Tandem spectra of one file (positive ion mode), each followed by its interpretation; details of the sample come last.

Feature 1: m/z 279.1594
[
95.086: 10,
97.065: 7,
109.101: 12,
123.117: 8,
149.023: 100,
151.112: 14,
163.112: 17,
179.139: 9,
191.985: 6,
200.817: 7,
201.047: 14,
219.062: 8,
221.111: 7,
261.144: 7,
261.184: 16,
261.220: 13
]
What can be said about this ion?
Ion C16H23O4+, likely [M+H]+ of C16H22O4; structure open. Class: Benzene and substituted derivatives. RT 277 s.
Fragment ions: 163.112 C11H15O+ (C5H8O3 lost); 151.112 C10H15O+ (C6H8O3 lost); 149.023 C8H5O3+ (C8H18O lost); 123.117 C9H15+ (C7H8O4 lost); 109.101 C8H13+ (C8H10O4 lost); 97.065 C6H9O+ (C10H14O3 lost); 95.086 C7H11+ (C9H12O4 lost)
Ranked candidates for C16H22O4 [M+H]+: 10% Dibutyl phthalate, CCCCOC(=O)c1ccccc1C(=O)OCCCC; 3% Diisobutyl phthalate, CC(C)COC(=O)c1ccccc1C(=O)OCC(C)C; 87% other

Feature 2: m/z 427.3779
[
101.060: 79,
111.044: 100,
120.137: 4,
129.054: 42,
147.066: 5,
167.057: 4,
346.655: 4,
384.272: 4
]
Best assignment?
Ion C26H51O4+, likely [M+H]+ of C26H50O4; structure open. Class: Fatty Acyls. RT 374 s.
Fragment ions: 147.066 C6H11O4+; 129.054 C6H9O3+; 111.044 C6H7O2+; 101.060 C5H9O2+
Ranked candidates for C26H50O4 [M+H]+: 21% bis(8-methylnonyl) hexanedioate, CC(C)CCCCCCCOC(=O)CCCCC(=O)OCCCCCCCC(C)C; 8% didecyl hexanedioate, CCCCCCCCCCOC(=O)CCCCC(=O)OCCCCCCCCCC; 3% bis(5-methyl-2-propan-2-ylhexyl) hexanedioate, CC(C)CCC(COC(=O)CCCCC(=O)OCC(CCC(C)C)C(C)C)C(C)C; 68% other

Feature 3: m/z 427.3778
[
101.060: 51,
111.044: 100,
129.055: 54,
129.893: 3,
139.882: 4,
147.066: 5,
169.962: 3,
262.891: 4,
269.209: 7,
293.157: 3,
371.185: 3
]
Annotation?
Ion C26H51O4+, likely [M+H]+ of C26H50O4; structure open. Class: Fatty Acyls. RT 309 s.
Fragment ions: 147.066 C6H11O4+; 129.055 C6H9O3+; 111.044 C6H7O2+; 101.060 C5H9O2+
Ranked candidates for C26H50O4 [M+H]+: 21% bis(8-methylnonyl) hexanedioate, CC(C)CCCCCCCOC(=O)CCCCC(=O)OCCCCCCCC(C)C; 8% didecyl hexanedioate, CCCCCCCCCCOC(=O)CCCCC(=O)OCCCCCCCCCC; 3% bis(5-methyl-2-propan-2-ylhexyl) hexanedioate, CC(C)CCC(COC(=O)CCCCC(=O)OCC(CCC(C)C)C(C)C)C(C)C; 68% other

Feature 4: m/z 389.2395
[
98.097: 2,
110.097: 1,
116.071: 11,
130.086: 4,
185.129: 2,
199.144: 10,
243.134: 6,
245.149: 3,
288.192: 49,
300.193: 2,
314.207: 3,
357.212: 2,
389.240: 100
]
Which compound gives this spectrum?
Low-mass fragments fit 130.086 C6H12NO2+, 116.071 C5H10NO2+. Tentative formulas, best first: C17H33N4O6+ (score 0.09, explains 87%). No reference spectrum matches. RT 266 s.

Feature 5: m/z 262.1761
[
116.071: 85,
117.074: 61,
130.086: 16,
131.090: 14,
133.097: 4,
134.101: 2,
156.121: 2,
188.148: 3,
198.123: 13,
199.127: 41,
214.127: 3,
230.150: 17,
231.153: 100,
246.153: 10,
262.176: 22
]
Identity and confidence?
Best ion formula, uncertain: C11H24N3O4+. This scan alone may not settle the call. Much of the strong signal is not assigned to this ion. RT 235 s.

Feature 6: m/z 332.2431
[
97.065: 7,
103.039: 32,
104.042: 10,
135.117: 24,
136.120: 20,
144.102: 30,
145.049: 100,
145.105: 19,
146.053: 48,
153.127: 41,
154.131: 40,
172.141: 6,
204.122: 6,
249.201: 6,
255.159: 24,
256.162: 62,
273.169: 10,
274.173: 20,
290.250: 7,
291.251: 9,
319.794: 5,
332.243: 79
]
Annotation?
Tentatively the lipid CAR 10:0;O (C17H33NO5, [M+H]+). RT 265 s.
Fragment ions: 332.243 C17H34NO5+ precursor; 273.169 C14H25O5+ (C3H9N lost); 255.159 C14H23O4+ (C3H11NO lost); 204.122 C9H18NO4+ (C8H16O lost); 153.127 C10H17O+ (C7H17NO4 lost); 145.049 C6H9O4+ (C11H25NO lost); 144.102 C7H14NO2+ (C10H20O3 lost); 135.117 C10H15+ (C7H19NO5 lost); 103.039 C4H7O3+; 97.065 C6H9O+

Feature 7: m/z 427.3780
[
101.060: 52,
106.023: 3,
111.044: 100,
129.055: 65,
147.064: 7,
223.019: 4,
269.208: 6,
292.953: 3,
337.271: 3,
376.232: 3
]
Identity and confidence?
Ion C26H51O4+, likely [M+H]+ of C26H50O4; structure open. Class: Fatty Acyls. RT 433 s.
Fragment ions: 147.064 C6H11O4+; 129.055 C6H9O3+; 111.044 C6H7O2+; 101.060 C5H9O2+
Ranked candidates for C26H50O4 [M+H]+: 21% bis(8-methylnonyl) hexanedioate, CC(C)CCCCCCCOC(=O)CCCCC(=O)OCCCCCCCC(C)C; 8% didecyl hexanedioate, CCCCCCCCCCOC(=O)CCCCC(=O)OCCCCCCCCCC; 3% bis(5-methyl-2-propan-2-ylhexyl) hexanedioate, CC(C)CCC(COC(=O)CCCCC(=O)OCC(CCC(C)C)C(C)C)C(C)C; 68% other

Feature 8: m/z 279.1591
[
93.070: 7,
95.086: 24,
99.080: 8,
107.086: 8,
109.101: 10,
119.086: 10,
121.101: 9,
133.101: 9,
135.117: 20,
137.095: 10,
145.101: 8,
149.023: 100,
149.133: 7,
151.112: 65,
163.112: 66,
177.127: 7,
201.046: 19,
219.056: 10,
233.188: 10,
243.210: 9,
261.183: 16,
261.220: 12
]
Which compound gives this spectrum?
Ion C16H23O4+, likely [M+H]+ of C16H22O4; structure open. This scan alone may not settle the call. RT 471 s.
Fragment ions: 177.127 C12H17O+ (C4H6O3 lost); 163.112 C11H15O+ (C5H8O3 lost); 151.112 C10H15O+ (C6H8O3 lost); 149.133 C11H17+ (C5H6O4 lost); 149.023 C8H5O3+ (C8H18O lost); 145.101 C11H13+ (C5H10O4 lost); 137.095 C9H13O+ (C7H10O3 lost); 135.117 C10H15+ (C6H8O4 lost); 133.101 C10H13+ (C6H10O4 lost); 121.101 C9H13+ (C7H10O4 lost); 119.086 C9H11+ (C7H12O4 lost); 109.101 C8H13+ (C8H10O4 lost); 107.086 C8H11+ (C8H12O4 lost); 99.080 C6H11O+ (C10H12O3 lost); 95.086 C7H11+ (C9H12O4 lost); 93.070 C7H9+ (C9H14O4 lost)

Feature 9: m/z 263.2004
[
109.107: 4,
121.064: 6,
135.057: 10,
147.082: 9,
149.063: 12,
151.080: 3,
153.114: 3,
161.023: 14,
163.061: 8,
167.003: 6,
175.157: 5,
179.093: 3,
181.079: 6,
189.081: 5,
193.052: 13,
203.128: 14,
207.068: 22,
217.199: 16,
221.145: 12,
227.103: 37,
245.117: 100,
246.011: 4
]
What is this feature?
The ion is C17H27O2+. This scan alone may not settle the call. Much of the strong signal is not assigned to this ion. RT 345 s.

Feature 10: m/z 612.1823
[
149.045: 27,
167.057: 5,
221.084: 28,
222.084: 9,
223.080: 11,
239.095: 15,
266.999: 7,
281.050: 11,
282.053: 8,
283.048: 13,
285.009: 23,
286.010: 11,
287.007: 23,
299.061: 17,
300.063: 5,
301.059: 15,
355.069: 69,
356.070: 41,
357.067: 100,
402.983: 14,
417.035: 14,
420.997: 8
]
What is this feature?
Low-mass fragments fit 167.057 C6H7N4O2+, 149.045 C5H9O5+. Formula: undetermined. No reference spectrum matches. RT 255 s.

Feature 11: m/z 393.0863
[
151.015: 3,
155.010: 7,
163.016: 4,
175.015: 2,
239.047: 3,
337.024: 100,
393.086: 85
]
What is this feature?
Precursor loses C4H8 to 337.024. Tentative formulas, best first: C15H23O8P2+ (score 0.14, explains 95%). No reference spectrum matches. RT 353 s.

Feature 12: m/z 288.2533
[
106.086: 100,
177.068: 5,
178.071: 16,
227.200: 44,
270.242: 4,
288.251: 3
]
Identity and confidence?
Likely Lauryl diethanolamide, CCCCCCCCCCCC(=O)N(CCO)CCO or a close isomer (C16H33NO3, [M+H]+). RT 392 s.
Fragment ions: 288.251 C16H34NO3+ precursor; 270.242 C16H32NO2+ (H2O lost); 227.200 C14H27O2+ (C2H7NO lost); 106.086 C4H12NO2+ (C12H22O lost)
Ranked candidates for C16H33NO3 [M+H]+: 43% Lauryl diethanolamide, CCCCCCCCCCCC(=O)N(CCO)CCO; 57% other

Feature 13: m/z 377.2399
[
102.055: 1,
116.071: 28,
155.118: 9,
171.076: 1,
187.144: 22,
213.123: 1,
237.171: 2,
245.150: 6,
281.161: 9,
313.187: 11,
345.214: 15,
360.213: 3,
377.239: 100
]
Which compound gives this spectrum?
Tentatively COC(=O)NCCCNCCCCN(CCCNC(=O)OC)C(=O)OC (C16H32N4O6, [M+H]+). RT 225 s.
Fragment ions: 377.239 C16H33N4O6+ precursor; 360.213 C16H30N3O6+ (NH3 lost); 345.214 C15H29N4O5+ (CH4O lost); 313.187 C14H25N4O4+ (C2H8O2 lost); 281.161 C13H21N4O3+ (C3H12O3 lost); 245.150 C11H21N2O4+ (C5H12N2O2 lost); 237.171 C11H25O5+ (C5H8N4O lost); 187.144 C9H19N2O2+ (C7H14N2O4 lost); 155.118 C8H15N2O+; 116.071 C5H10NO2+
Ranked candidates for C16H32N4O6 [M+H]+: 70% COC(=O)NCCCNCCCCN(CCCNC(=O)OC)C(=O)OC; 30% other

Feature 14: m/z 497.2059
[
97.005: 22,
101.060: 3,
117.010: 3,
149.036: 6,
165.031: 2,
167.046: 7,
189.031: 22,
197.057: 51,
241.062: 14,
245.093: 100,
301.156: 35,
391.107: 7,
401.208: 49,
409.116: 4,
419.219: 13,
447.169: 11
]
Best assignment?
Best ion formula, uncertain: C21H39O9P2+. RT 481 s.
Fragment ions: 447.169 C20H33O7P2+ (CH6O2 lost); 401.208 C20H34O6P+ (CH5O3P lost); 301.156 C15H26O4P+ (C6H13O5P lost); 245.093 C11H18O4P+; 241.062 C11H14O4P+; 197.057 C6H14O5P+; 189.031 C7H10O4P+; 167.046 C5H12O4P+; 149.036 C5H10O3P+; 97.005 CH6O3P+

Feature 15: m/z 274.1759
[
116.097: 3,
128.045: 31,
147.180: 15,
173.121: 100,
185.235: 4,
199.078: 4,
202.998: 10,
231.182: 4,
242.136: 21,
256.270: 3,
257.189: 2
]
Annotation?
Best ion formula, uncertain: C12H24N3O4+. This scan alone may not settle the call. Much of the strong signal is not assigned to this ion. RT 243 s.

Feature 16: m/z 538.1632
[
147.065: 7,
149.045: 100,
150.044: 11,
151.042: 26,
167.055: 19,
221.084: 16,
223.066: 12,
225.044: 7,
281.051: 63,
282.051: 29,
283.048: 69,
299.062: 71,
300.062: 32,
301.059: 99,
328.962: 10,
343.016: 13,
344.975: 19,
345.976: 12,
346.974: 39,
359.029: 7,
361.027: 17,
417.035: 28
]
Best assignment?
Low-mass fragments fit 149.045 C5H9O5+, 147.065 C6H11O4+. Formula: undetermined. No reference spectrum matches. RT 410 s.

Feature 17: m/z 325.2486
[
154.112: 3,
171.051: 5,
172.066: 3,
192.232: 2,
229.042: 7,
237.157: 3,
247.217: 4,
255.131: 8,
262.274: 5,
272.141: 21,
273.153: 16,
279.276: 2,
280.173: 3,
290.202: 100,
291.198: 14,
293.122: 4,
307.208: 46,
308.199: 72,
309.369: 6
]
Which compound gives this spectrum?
Best ion formula, uncertain: C18H33N2O3+. This scan alone may not settle the call. Much of the strong signal is not assigned to this ion. RT 252 s.

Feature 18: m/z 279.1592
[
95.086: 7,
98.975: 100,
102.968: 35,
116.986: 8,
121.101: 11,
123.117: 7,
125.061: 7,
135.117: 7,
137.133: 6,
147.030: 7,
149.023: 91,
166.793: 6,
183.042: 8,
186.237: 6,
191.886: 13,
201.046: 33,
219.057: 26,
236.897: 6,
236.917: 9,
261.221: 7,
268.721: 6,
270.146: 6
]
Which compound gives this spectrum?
Best ion formula, uncertain: C16H23O4+. This scan alone may not settle the call. RT 219 s.

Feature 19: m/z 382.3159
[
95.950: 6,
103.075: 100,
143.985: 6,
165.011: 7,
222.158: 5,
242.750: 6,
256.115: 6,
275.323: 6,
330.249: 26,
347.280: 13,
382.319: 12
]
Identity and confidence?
Precursor loses H2O + NH3 to 347.280. Low-mass fragments fit 103.075 C5H11O2+. Formula: undetermined. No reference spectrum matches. RT 398 s.

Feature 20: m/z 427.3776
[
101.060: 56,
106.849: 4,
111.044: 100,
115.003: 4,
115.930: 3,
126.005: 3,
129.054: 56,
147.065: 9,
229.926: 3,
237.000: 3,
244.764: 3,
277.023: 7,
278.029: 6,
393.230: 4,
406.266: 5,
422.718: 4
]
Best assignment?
Ion C26H51O4+, likely [M+H]+ of C26H50O4; structure open. RT 248 s.
Fragment ions: 147.065 C6H11O4+; 129.054 C6H9O3+; 111.044 C6H7O2+; 101.060 C5H9O2+
Ranked candidates for C26H50O4 [M+H]+: 21% bis(8-methylnonyl) hexanedioate, CC(C)CCCCCCCOC(=O)CCCCC(=O)OCCCCCCCC(C)C; 8% didecyl hexanedioate, CCCCCCCCCCOC(=O)CCCCC(=O)OCCCCCCCCCC; 3% bis(5-methyl-2-propan-2-ylhexyl) hexanedioate, CC(C)CCC(COC(=O)CCCCC(=O)OCC(CCC(C)C)C(C)C)C(C)C; 68% other

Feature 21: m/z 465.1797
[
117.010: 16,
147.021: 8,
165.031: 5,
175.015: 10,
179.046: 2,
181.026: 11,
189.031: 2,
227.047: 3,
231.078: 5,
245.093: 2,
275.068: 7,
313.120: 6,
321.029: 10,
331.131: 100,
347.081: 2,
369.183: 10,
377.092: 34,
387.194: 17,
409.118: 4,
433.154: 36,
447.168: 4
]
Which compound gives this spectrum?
Precursor loses CH4O to 433.154. Tentative formulas, best first: C20H35O8P2+ (score 0.64, explains 100%). If right, neutral C20H34O8P2, [M+H]+. Assuming C20H35O8P2+: assigned ions: 433.154 C19H31O7P2+, 409.118 C16H27O8P2+, 377.092 C15H23O7P2+, 369.183 C19H30O5P+, 321.029 C11H15O7P2+, 313.120 C15H22O5P+, 231.078 C10H16O4P+, 181.026 C5H10O5P+, 175.015 C6H8O4P+, 165.031 C5H10O4P+, 147.021 C5H8O3P+. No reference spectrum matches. RT 473 s.

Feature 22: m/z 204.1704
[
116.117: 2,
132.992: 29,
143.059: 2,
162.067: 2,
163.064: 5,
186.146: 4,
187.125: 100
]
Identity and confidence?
The ion is C9H22N3O2+. This scan alone may not settle the call. Much of the strong signal is not assigned to this ion. RT 339 s.

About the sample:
Organism or sample type: Mus musculus
MS platform: LTQ Orbitrap Velos Pro
Sample metadata: time: 1 days; material: lung; treatment: mock inoculation (PBS); method: lipidomics LC-MS/MS positive mode, LTQ Orbitrap Velos Pro
Title: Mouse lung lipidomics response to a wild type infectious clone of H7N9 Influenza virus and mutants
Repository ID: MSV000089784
